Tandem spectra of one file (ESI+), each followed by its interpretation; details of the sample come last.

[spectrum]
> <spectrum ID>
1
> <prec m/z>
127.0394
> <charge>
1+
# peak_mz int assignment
127.039 999 precursor
109.027 95 C6H5O2+
103.056 21
96.010 27
81.032 48 C5H5O+
77.042 25
71.011 38 C3H3O2+
55.052 28
55.018 31 C3H3O+
53.039 274 C4H5+
Assignment: Ion formula C6H7O3+; adduct and structure open. This scan alone may not settle the call. Elutes at 0.9 min.

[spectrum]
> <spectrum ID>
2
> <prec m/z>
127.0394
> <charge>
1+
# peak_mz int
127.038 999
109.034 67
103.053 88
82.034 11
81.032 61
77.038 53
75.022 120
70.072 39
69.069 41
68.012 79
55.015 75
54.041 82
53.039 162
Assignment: Ion formula C6H7O3+; adduct and structure open. Elutes at 0.9 min.

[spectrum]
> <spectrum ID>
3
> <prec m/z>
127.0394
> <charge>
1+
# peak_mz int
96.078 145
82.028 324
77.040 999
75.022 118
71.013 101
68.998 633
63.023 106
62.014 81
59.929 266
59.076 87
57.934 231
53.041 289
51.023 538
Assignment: Ion formula probably C6H7O3+. This scan alone may not settle the call. Elutes at 0.9 min.

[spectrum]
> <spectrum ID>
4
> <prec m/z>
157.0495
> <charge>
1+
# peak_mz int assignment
143.073 109
141.019 161 C6H5O4+
130.066 111
113.022 95 C5H5O3+
111.088 96
95.009 103
86.035 77
85.027 197 C4H5O2+
78.036 155
77.039 210 C6H5+
71.014 130
68.026 999
67.018 390 C4H3O+
65.043 162
58.005 139
57.034 589 C3H5O+
55.018 613 C3H3O+
54.010 132
Assignment: Ion C7H9O4+, likely [M+H]+ of C7H8O4; structure open. Elutes at 0.9 min.
Candidates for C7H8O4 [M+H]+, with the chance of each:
  2-(hydroxymethyl)-3-methoxypyran-4-one, COc1c(CO)occc1=O 0.06
  3,4-dimethoxyfuran-2-carbaldehyde, COc1coc(C=O)c1OC 0.04
  not listed 0.90

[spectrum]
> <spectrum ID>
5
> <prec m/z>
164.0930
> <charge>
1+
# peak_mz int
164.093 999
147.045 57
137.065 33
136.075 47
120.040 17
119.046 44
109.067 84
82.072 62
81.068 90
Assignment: Ion formula C7H10N5+; adduct and structure open. This scan alone may not settle the call. Elutes at 0.9 min.

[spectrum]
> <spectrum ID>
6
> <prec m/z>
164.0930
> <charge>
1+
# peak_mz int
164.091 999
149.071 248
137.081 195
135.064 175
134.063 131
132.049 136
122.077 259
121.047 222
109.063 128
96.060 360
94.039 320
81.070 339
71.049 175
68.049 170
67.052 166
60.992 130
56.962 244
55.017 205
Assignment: Ion formula C7H10N5+; adduct and structure open. This scan alone may not settle the call. Elutes at 0.9 min.

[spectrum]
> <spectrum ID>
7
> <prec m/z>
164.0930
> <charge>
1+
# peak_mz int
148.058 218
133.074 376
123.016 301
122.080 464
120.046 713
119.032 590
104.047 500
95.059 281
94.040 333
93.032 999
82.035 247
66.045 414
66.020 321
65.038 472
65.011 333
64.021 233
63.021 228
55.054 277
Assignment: Tentatively 6-dimethylaminopurine, CN(C)c1ncnc2nc[nH]c12 (C7H9N5, [M+H]+). Some main peaks are unassigned, so the spectrum may be mixed. Elutes at 0.9 min.

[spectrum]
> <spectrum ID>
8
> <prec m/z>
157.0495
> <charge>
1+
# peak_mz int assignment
157.048 951 precursor
143.061 55
143.032 128 C6H7O4+
142.025 999
118.063 113
114.028 131
113.025 83
97.028 55 C5H5O2+
96.021 75
87.005 53
85.033 46
83.055 45
81.066 109
71.013 89 C3H3O2+
69.028 63
68.026 159
55.018 76 C3H3O+
Assignment: Ion C7H9O4+, likely [M+H]+ of C7H8O4; structure open. This scan alone may not settle the call. Elutes at 1.0 min.

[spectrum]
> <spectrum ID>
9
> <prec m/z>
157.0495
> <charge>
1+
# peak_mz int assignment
143.056 121
131.055 106
117.054 174
115.053 241
97.024 204
95.012 287 C5H3O2+
92.055 127
91.051 143
86.036 278
71.010 192
70.062 138
70.026 231
69.026 214
68.025 999
67.018 562 C4H3O+
66.011 192
58.005 212
55.018 145 C3H3O+
Assignment: Ion formula probably C7H9O4+. Elutes at 1.0 min.
Candidates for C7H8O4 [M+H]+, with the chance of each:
  3,4-dimethoxyfuran-2-carbaldehyde, COc1coc(C=O)c1OC 0.14
  COC(=O)c1ccc(CO)o1 0.12
  not listed 0.74

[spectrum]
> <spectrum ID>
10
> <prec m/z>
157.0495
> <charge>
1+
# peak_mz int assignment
157.050 999 precursor
144.050 54
142.075 72
142.025 958
132.082 55
130.052 68
117.064 62
115.061 85
114.031 116
113.023 162 C5H5O3+
112.110 57
104.055 47
96.020 117
85.028 48 C4H5O2+
69.030 61
68.028 186
58.067 111
55.017 115 C3H3O+
Assignment: Ion C7H9O4+, likely [M+H]+ of C7H8O4; structure open. This scan alone may not settle the call. Elutes at 1.0 min.

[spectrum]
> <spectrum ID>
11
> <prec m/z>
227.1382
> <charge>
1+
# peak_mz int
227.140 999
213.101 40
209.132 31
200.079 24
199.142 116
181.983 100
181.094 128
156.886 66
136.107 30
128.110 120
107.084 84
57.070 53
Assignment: Ion formula C11H19N2O3+; adduct and structure open. This scan alone may not settle the call. Elutes at 1.0 min.

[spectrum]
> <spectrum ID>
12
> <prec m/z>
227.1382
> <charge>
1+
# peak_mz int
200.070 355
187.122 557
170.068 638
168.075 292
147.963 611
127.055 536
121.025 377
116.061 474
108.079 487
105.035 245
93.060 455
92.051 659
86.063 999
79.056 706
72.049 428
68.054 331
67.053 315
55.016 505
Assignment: Ion formula C11H19N2O3+; adduct and structure open. This scan alone may not settle the call. Elutes at 1.0 min.

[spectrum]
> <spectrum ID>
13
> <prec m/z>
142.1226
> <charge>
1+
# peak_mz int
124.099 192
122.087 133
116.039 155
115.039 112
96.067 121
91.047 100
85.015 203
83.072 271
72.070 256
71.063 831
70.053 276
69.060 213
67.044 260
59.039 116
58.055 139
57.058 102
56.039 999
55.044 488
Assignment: Ion formula probably C8H16NO+. Some main peaks are unassigned, so the spectrum may be mixed. Elutes at 1.1 min.

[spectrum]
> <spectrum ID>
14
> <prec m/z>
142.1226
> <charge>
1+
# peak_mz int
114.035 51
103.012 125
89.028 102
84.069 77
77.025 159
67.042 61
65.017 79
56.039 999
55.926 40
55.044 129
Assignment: Ion formula probably C8H16NO+. This scan alone may not settle the call. Some main peaks are unassigned, so the spectrum may be mixed. Elutes at 1.1 min.

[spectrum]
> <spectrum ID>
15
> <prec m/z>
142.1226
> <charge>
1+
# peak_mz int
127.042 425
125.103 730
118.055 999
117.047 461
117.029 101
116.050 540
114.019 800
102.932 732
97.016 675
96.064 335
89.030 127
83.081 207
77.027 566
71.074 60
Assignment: Ion formula probably C8H16NO+. This scan alone may not settle the call. Elutes at 1.1 min.

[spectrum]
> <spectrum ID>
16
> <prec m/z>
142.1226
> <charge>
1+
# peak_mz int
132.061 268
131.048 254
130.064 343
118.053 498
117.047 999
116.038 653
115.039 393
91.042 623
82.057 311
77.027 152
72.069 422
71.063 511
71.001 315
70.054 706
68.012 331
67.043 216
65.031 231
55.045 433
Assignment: Ion formula probably C8H16NO+. Some main peaks are unassigned, so the spectrum may be mixed. Elutes at 1.1 min.

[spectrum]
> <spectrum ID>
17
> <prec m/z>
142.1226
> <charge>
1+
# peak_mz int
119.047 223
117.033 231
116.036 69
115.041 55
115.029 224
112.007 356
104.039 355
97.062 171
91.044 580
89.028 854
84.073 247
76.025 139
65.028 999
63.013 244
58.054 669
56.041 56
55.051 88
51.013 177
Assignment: Ion formula probably C8H16NO+. This scan alone may not settle the call. Some main peaks are unassigned, so the spectrum may be mixed. Elutes at 1.1 min.

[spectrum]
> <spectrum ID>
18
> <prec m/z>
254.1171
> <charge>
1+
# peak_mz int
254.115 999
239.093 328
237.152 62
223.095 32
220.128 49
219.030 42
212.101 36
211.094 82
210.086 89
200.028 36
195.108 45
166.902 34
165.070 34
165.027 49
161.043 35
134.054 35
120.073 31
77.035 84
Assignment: Ion formula probably C16H16NO2+. This scan alone may not settle the call. Elutes at 1.1 min.

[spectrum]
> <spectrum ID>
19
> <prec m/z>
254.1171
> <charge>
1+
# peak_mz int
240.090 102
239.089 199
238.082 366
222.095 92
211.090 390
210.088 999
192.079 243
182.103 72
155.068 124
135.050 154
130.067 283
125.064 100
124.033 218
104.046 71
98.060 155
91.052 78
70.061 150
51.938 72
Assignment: Ion formula probably C16H16NO2+. Some main peaks are unassigned, so the spectrum may be mixed. Elutes at 1.1 min.

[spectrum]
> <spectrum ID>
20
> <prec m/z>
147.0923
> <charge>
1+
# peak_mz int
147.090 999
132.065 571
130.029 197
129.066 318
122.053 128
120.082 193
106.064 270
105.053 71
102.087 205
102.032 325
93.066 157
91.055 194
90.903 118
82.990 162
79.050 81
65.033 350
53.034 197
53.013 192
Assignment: Ion formula probably C9H11N2+. This scan alone may not settle the call. Some main peaks are unassigned, so the spectrum may be mixed. Elutes at 1.2 min.

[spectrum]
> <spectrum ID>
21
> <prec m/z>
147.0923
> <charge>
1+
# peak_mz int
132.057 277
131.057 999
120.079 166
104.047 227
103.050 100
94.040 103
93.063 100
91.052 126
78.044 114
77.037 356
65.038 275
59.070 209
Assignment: Ion formula C9H11N2+; adduct and structure open. This scan alone may not settle the call. Some main peaks are unassigned, so the spectrum may be mixed. Elutes at 1.2 min.

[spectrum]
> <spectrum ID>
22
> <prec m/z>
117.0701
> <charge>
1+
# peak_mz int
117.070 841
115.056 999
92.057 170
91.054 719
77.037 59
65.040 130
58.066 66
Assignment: Ion formula C9H9+; adduct and structure open. Elutes at 1.2 min.

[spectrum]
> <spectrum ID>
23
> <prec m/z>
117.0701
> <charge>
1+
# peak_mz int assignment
117.070 999 precursor
115.055 150
103.053 269 C8H7+
103.010 65
93.074 64
92.053 32
92.033 29
91.052 241 C7H7+
90.050 46
77.039 34 C6H5+
65.037 66 C5H5+
62.979 21
59.071 46
58.066 29
51.022 11 C4H3+
Assignment: Ion formula probably C9H9+. Elutes at 1.2 min.

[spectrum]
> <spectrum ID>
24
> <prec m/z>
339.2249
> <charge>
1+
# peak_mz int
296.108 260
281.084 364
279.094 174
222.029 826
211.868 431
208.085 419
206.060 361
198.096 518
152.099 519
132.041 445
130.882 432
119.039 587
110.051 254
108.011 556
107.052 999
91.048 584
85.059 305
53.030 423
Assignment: Ion formula C16H32N2NaO4+; adduct and structure open. Another ion of the same compound would help confirm this. Some main peaks are unassigned, so the spectrum may be mixed. Elutes at 1.2 min.

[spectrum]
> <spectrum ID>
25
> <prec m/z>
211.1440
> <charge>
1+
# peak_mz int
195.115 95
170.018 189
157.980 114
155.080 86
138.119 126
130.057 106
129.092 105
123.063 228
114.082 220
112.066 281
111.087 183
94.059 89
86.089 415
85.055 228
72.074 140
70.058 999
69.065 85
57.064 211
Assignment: Ion formula C11H19N2O2+; adduct and structure open. This scan alone may not settle the call. Some main peaks are unassigned, so the spectrum may be mixed. Elutes at 1.2 min.

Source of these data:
Organism: Antarctic bacteria
Mass spectrometer: Agilent QTOF
This injection: treatment: untreated control; medium: GYA
Study: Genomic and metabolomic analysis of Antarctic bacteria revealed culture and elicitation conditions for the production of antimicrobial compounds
